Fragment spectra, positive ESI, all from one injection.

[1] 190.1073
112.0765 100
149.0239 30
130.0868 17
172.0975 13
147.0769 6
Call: By mass alone: 172.0975 C8H14NO3+, 147.0769 C5H11N2O3+, 130.0868 C6H12NO2+, 112.0765 C6H10NO+. Formula: undetermined. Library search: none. Retention time: 448 s.

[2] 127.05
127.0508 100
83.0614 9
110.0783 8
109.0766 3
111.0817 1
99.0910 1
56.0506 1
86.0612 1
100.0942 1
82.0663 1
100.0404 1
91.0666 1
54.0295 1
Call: By mass alone: 100.0404 C4H6NO2+, 83.0614 C4H7N2+. Formula: undetermined. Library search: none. Retention time: 450 s.

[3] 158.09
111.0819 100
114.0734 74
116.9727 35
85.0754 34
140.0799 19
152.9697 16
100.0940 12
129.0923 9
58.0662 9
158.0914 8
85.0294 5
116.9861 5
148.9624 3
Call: Formula: undetermined. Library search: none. Retention time: 452 s.

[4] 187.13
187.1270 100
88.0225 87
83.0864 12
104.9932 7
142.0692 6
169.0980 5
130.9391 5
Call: Formula: undetermined. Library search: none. Retention time: 455 s.

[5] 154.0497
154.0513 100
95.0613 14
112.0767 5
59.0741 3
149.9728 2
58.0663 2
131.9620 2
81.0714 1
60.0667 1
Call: Formula: undetermined. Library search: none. Retention time: 455 s.

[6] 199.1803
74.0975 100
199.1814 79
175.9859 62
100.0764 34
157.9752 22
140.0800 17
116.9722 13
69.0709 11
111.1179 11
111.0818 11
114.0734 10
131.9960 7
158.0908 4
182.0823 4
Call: By mass alone: 111.1179 C8H15+, 100.0764 C5H10NO+, 74.0975 C4H12N+, 69.0709 C5H9+. Formula: undetermined. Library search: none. Retention time: 457 s.

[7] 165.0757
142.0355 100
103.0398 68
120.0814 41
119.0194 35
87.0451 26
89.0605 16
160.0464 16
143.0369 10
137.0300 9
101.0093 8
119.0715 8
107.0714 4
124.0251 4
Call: By mass alone: 119.0715 C5H11O3+, 103.0398 C4H7O3+, 89.0605 C4H9O2+, 87.0451 C4H7O2+. Formula: undetermined. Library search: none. Retention time: 457 s.

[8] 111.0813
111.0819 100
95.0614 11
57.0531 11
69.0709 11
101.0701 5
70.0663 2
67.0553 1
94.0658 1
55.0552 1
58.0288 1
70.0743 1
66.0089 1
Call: By mass alone: 95.0614 C5H7N2+, 55.0552 C4H7+. Formula: undetermined. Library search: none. Retention time: 458 s.

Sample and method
Species: Solirubrobacter_sp
MS platform: Q Exactive
Study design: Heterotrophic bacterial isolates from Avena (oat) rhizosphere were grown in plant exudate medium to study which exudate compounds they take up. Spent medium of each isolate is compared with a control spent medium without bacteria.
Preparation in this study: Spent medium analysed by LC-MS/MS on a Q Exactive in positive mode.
This injection: strain: URHD0082; treatment: bacterial isolate incubation in plant exudates; material: spent medium; method: Q Exactive, positive mode, LC-MS/MS
Title: Avena isolates exudates uptake
Keywords: Avena, isolates, exudates, uptake
